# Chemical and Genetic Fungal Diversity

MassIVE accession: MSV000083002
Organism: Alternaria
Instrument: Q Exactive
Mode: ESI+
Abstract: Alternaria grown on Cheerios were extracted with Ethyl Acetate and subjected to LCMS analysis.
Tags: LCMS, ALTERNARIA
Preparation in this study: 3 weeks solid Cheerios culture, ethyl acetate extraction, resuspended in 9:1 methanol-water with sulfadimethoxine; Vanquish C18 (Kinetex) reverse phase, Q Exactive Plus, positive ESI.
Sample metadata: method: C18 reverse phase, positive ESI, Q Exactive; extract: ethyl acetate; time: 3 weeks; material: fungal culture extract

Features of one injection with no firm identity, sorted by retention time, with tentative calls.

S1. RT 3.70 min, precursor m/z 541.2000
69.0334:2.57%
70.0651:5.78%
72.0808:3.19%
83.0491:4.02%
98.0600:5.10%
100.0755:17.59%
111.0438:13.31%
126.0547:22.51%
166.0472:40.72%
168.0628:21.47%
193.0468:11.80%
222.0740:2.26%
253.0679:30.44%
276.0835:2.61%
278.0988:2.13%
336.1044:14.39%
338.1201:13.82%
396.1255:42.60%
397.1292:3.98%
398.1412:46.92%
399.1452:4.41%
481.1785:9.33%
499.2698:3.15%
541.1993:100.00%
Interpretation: Precursor loses C2H4O2 to 481.1785, C8H13NO5 to 338.1201. Small ions: 126.0547 C6H8NO2+, 111.0438 C6H7O2+, 100.0755 C5H10NO+, 98.0600 C5H8NO+, 83.0491 C5H7O+, 72.0808 C4H10N+, 70.0651 C4H8N+, 69.0334 C4H5O+.

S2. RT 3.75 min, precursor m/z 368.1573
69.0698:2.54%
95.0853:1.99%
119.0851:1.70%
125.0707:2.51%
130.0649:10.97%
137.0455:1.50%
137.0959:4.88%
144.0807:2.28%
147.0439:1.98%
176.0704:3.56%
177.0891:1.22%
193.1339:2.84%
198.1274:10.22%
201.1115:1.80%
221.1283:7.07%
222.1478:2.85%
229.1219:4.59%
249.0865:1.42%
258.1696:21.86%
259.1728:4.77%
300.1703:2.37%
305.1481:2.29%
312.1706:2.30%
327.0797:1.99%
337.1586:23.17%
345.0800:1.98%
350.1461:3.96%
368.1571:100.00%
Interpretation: Ion C18H23N3NaO4+, likely [M+Na]+ of C18H23N3O4; structure open. This ion alone may not settle the call.
Annotated peaks: 69.0698 C5H9+; 95.0853 C7H11+; 119.0851 C9H11+; 125.0707 C6H9N2O+; 130.0649 C9H8N+; 137.0959 C9H13O+; 144.0807 C10H10N+; 147.0439 C9H7O2+; 176.0704 C10H10NO2+; 177.0891 C9H14NaO2+; 193.1339 C11H17N2O+; 198.1274 C14H16N+; 201.1115 C10H17O4+; 221.1283 C12H17N2O2+; 222.1478 C13H20NO2+; 229.1219 C15H17O2+; 249.0865 C12H13N2O4+; 300.1703 C17H22N3O2+ loss of CHNaO2; 305.1481 C16H21N2O4+ loss of C2H2NNa; 350.1461 C18H21N3NaO3+ loss of H2O; 368.1571 precursor

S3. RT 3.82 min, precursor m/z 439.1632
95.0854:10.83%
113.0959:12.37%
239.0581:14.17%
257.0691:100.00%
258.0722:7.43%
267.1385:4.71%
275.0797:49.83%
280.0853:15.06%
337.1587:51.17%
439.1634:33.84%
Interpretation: Small ions: 113.0959 C7H13O+, 95.0854 C7H11+.

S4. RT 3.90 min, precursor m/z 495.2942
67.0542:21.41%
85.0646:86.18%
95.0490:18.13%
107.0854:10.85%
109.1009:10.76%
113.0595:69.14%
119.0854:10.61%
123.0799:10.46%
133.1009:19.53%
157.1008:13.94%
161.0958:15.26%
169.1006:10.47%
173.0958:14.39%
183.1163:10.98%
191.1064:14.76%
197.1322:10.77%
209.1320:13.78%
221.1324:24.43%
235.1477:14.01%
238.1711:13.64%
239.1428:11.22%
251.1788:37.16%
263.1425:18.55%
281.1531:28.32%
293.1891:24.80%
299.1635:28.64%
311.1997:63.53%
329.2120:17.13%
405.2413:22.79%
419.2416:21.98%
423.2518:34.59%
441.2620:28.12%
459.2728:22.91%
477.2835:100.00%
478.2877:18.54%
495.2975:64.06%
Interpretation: Precursor loses H2O to 477.2835, 2 H2O to 459.2728, 3 H2O to 441.2620. Small ions: 169.1006 C13H13+, 157.1008 C12H13+, 133.1009 C10H13+, 123.0799 C8H11O+, 119.0854 C9H11+, 113.0595 C6H9O2+, 109.1009 C8H13+, 107.0854 C8H11+, 95.0490 C6H7O+, 85.0646 C5H9O+, 67.0542 C5H7+.

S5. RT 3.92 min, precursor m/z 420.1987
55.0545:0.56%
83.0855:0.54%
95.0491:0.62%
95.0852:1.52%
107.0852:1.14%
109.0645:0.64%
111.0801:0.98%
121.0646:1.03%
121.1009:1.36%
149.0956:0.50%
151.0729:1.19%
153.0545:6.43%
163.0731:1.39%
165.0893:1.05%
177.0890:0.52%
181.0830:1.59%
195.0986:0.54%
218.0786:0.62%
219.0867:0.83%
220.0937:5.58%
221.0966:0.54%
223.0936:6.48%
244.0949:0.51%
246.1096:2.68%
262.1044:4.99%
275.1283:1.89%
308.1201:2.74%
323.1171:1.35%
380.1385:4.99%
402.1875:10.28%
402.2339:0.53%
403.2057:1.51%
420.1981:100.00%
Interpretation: Ion formula probably C20H31NNaO7+.
Annotated peaks: 55.0545 C4H7+; 83.0855 C6H11+; 95.0491 C6H7O+; 95.0852 C7H11+; 107.0852 C8H11+; 109.0645 C7H9O+; 111.0801 C7H11O+; 121.0646 C8H9O+; 121.1009 C9H13+; 149.0956 C10H13O+; 151.0729 C7H12NaO2+; 153.0545 C8H9O3+; 163.0731 C8H12NaO2+; 177.0890 C9H14NaO2+; 181.0830 C8H14NaO3+; 195.0986 C9H16NaO3+; 218.0786 C10H13NNaO3+; 219.0867 C9H15O6+; 220.0937 C10H15NNaO3+; 223.0936 C10H16NaO4+; 244.0949 C12H15NNaO3+; 246.1096 C12H17NNaO3+; 262.1044 C12H17NNaO4+; 402.1875 C20H29NNaO6+ loss of H2O; 420.1981 precursor

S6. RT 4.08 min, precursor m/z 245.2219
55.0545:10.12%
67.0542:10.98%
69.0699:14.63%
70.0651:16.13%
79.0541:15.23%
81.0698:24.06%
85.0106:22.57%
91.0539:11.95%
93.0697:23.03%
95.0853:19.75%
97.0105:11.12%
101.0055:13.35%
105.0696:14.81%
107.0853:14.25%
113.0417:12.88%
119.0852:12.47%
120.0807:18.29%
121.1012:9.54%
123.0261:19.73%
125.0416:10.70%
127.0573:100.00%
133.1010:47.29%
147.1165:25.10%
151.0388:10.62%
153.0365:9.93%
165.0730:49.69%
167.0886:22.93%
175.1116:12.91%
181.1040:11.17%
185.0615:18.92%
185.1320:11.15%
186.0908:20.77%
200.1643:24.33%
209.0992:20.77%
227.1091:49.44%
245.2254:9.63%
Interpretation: Precursor loses C2H7N to 200.1643. Small ions: 95.0853 C7H11+, 81.0698 C6H9+, 70.0651 C4H8N+, 69.0699 C5H9+, 55.0545 C4H7+.

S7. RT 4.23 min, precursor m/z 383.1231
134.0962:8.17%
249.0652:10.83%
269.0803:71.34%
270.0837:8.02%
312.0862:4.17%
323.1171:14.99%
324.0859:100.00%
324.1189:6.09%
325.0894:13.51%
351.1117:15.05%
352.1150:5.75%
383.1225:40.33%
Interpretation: Ranked ion formulas (unconfirmed): C20H19N2O6+, score 0.55. The first would be C20H18N2O6 as [M+H]+. Assuming C20H19N2O6+: peaks explained: 324.0859 C18H14NO5+, 312.0862 C17H14NO5+, 269.0803 C16H13O4+, 249.0652 C15H9N2O2+, 134.0962 C9H12N+.

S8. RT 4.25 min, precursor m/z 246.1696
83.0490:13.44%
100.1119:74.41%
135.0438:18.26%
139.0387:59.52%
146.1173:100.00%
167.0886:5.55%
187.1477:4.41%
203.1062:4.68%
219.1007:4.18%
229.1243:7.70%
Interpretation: Ion formula probably C12H24NO4+. This ion alone may not settle the call.
Annotated peaks: 83.0490 C5H7O+; 135.0438 C8H7O2+

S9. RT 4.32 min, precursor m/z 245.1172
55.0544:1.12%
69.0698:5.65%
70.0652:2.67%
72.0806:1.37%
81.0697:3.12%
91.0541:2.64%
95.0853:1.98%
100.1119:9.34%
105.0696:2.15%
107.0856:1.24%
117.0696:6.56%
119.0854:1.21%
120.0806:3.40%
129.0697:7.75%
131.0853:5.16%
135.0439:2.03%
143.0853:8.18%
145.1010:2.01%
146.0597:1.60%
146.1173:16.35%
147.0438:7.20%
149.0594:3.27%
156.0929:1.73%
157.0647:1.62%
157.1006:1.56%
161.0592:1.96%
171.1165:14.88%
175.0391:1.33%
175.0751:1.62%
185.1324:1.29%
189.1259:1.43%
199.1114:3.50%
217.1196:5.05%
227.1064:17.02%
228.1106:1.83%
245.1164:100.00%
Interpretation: Precursor loses H2O to 227.1064, CH2O2 to 199.1114, C2H2O3 to 171.1165. Small ions: 171.1165 C13H15+, 157.1006 C12H13+, 145.1010 C11H13+, 143.0853 C11H11+, 131.0853 C10H11+, 129.0697 C10H9+, 120.0806 C8H10N+, 119.0854 C9H11+, 117.0696 C9H9+, 107.0856 C8H11+, 105.0696 C8H9+, 100.1119 C6H14N+, 95.0853 C7H11+, 91.0541 C7H7+, 81.0697 C6H9+, 72.0806 C4H10N+, 70.0652 C4H8N+, 69.0698 C5H9+, 55.0544 C4H7+.

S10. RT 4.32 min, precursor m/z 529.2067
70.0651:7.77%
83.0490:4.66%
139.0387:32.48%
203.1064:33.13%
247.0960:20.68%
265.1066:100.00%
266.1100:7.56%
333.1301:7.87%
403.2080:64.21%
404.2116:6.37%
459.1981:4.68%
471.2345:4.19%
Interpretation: Ion formula probably C28H33O10+. This ion alone may not settle the call.
Annotated peaks: 83.0490 C5H7O+; 139.0387 C7H7O3+; 203.1064 C13H15O2+; 247.0960 C14H15O4+; 265.1066 C14H17O5+

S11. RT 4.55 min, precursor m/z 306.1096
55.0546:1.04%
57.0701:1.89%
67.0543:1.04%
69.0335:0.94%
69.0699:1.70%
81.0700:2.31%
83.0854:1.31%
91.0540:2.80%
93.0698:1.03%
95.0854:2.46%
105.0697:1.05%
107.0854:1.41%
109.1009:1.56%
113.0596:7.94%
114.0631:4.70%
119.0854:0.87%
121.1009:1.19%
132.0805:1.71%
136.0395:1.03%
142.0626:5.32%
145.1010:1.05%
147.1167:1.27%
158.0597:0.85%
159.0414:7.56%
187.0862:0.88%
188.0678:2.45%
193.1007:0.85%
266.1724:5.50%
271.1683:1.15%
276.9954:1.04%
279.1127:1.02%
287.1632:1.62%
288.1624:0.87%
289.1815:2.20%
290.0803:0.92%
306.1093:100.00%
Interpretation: Tentatively O=C(Cc1ccccc1)NC(Cc1ccccc1)C(=O)O (C17H17NO3, [M+Na]+). This ion alone may not settle the call.
Annotated peaks: 55.0546 C4H7+; 57.0701 C4H9+; 67.0543 C5H7+; 69.0335 C4H5O+; 69.0699 C5H9+; 81.0700 C6H9+; 83.0854 C6H11+; 91.0540 C7H7+; 93.0698 C7H9+; 95.0854 C7H11+; 105.0697 C8H9+; 107.0854 C8H11+; 109.1009 C8H13+; 113.0596 C6H9O2+; 119.0854 C9H11+; 121.1009 C9H13+; 132.0805 C9H10N+; 136.0395 C7H6NO2+; 142.0626 C8H9NNa+; 145.1010 C11H13+; 147.1167 C11H15+; 158.0597 C10H8NO+; 159.0414 C8H8NaO2+; 188.0678 C9H11NNaO2+; 193.1007 C15H13+; 306.1093 precursor

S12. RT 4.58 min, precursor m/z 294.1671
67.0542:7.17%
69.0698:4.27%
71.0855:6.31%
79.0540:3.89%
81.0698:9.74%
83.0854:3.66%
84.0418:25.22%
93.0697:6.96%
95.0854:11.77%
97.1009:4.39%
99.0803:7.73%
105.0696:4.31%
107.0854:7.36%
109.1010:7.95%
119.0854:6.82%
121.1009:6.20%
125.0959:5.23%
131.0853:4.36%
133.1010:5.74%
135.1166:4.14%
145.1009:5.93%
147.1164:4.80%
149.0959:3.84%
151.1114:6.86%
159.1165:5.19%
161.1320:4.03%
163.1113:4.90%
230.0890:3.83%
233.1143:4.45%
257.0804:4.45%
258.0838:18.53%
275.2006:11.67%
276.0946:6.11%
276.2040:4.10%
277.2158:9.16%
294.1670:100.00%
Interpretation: A weak lead: NAE 12:2;O2, C14H25NO4, [M+Na]+. This ion alone may not settle the call.
Annotated peaks: 67.0542 C5H7+; 69.0698 C5H9+; 71.0855 C5H11+; 79.0540 C6H7+; 81.0698 C6H9+; 83.0854 C6H11+; 84.0418 C2H7NNaO+; 93.0697 C7H9+; 95.0854 C7H11+; 97.1009 C7H13+; 99.0803 C6H11O+; 105.0696 C8H9+; 107.0854 C8H11+; 109.1010 C8H13+; 119.0854 C9H11+; 121.1009 C9H13+; 125.0959 C8H13O+; 131.0853 C10H11+; 133.1010 C10H13+; 135.1166 C10H15+; 145.1009 C11H13+; 147.1164 C11H15+; 149.0959 C10H13O+; 151.1114 C10H15O+; 159.1165 C12H15+; 161.1320 C12H17+; 163.1113 C11H15O+; 233.1143 C12H18NaO3+ loss of C2H7NO; 294.1670 precursor

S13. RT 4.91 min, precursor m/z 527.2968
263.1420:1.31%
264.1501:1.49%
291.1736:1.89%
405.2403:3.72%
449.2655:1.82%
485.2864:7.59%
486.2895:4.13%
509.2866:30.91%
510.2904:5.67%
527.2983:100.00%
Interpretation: Ion C29H44NaO7+, likely [M+Na]+ of C29H44O7; structure open.
Annotated peaks: 263.1420 C19H19O+; 449.2655 C27H38NaO4+ loss of C2H6O3; 485.2864 C27H42NaO6+ loss of C2H2O; 509.2866 C29H42NaO6+ loss of H2O; 527.2983 precursor

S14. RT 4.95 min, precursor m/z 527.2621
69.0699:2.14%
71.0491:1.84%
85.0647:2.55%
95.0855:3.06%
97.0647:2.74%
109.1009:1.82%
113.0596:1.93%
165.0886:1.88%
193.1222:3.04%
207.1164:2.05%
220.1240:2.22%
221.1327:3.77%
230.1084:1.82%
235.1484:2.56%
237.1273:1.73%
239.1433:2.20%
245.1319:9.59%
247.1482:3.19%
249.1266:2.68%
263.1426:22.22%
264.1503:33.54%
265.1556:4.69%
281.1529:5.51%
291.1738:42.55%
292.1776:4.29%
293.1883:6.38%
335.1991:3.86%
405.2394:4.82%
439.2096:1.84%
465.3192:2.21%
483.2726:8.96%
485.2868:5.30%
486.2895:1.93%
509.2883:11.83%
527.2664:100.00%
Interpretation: Precursor loses CO2 to 483.2726. Small ions: 97.0647 C6H9O+, 95.0855 C7H11+, 85.0647 C5H9O+, 69.0699 C5H9+.

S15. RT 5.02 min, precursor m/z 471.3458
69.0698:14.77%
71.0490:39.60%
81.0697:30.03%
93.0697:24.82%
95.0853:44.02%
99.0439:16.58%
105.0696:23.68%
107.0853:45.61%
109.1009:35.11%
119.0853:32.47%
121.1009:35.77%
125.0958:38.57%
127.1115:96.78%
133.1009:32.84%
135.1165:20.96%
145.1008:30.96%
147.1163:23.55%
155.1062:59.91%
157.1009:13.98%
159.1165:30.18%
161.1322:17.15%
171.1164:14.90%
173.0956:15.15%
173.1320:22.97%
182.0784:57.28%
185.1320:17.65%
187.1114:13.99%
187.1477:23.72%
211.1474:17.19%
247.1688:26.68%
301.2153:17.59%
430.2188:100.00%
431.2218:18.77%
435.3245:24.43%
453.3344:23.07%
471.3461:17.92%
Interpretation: Ion C30H47O4+, likely [M+H]+ of C30H46O4; structure open.
Annotated peaks: 69.0698 C5H9+; 71.0490 C4H7O+; 81.0697 C6H9+; 93.0697 C7H9+; 95.0853 C7H11+; 99.0439 C5H7O2+; 105.0696 C8H9+; 107.0853 C8H11+; 109.1009 C8H13+; 119.0853 C9H11+; 121.1009 C9H13+; 125.0958 C8H13O+; 127.1115 C8H15O+; 133.1009 C10H13+; 135.1165 C10H15+; 145.1008 C11H13+; 147.1163 C11H15+; 155.1062 C9H15O2+; 157.1009 C12H13+; 159.1165 C12H15+; 161.1322 C12H17+; 171.1164 C13H15+; 173.0956 C12H13O+; 173.1320 C13H17+; 185.1320 C14H17+; 187.1114 C13H15O+; 187.1477 C14H19+; 211.1474 C16H19+; 247.1688 C16H23O2+; 301.2153 C20H29O2+; 435.3245 C30H43O2+ loss of 2 H2O; 453.3344 C30H45O3+ loss of H2O; 471.3461 precursor

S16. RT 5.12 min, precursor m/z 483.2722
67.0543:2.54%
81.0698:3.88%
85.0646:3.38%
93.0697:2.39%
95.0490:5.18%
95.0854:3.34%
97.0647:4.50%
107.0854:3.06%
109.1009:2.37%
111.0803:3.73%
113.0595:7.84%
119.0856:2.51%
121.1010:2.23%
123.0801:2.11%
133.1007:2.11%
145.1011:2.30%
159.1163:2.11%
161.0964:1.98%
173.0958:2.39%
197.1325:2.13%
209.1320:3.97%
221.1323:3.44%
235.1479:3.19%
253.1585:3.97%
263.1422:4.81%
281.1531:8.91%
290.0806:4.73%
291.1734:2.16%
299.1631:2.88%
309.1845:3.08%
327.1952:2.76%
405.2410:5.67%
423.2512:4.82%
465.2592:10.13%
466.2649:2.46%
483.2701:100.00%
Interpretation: Precursor loses C2H4O2 to 423.2512. Small ions: 159.1163 C12H15+, 145.1011 C11H13+, 133.1007 C10H13+, 123.0801 C8H11O+, 121.1010 C9H13+, 119.0856 C9H11+, 113.0595 C6H9O2+, 111.0803 C7H11O+, 109.1009 C8H13+, 107.0854 C8H11+, 97.0647 C6H9O+, 95.0854 C7H11+, 95.0490 C6H7O+, 93.0697 C7H9+, 85.0646 C5H9O+, 81.0698 C6H9+, 67.0543 C5H7+.
